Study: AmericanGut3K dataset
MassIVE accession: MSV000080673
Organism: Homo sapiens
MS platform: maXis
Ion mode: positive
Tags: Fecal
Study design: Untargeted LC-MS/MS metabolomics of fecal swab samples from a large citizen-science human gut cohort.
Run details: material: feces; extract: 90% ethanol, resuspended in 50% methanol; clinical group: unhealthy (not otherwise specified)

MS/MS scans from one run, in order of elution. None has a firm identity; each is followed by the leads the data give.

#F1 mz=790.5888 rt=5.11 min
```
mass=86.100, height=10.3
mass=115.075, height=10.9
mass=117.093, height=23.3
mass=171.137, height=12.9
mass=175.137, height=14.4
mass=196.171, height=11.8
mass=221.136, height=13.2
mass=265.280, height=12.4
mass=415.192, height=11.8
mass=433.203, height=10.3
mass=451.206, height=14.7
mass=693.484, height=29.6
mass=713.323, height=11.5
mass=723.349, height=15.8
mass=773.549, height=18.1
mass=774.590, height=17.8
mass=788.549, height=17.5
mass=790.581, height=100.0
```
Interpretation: Unassigned.

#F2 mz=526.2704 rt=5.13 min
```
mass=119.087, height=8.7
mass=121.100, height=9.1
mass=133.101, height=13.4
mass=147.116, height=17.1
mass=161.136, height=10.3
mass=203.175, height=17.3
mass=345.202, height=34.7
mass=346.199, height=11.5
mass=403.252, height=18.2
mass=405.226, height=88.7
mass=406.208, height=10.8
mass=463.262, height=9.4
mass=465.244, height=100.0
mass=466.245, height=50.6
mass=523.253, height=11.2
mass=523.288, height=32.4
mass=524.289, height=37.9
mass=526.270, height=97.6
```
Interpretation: Fragments with one fitting formula: 147.116 C11H15+, 121.100 C9H13+.

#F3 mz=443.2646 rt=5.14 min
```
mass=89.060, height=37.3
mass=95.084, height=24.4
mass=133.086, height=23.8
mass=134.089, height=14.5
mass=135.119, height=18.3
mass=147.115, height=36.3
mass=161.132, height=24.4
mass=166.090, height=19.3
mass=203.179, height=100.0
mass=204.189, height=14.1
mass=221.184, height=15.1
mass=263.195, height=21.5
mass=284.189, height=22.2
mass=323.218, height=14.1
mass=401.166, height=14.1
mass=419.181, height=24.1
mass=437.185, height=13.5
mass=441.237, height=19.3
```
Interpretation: Tentative composition C23H39O8+. Much of the strong signal is not assigned to this ion.
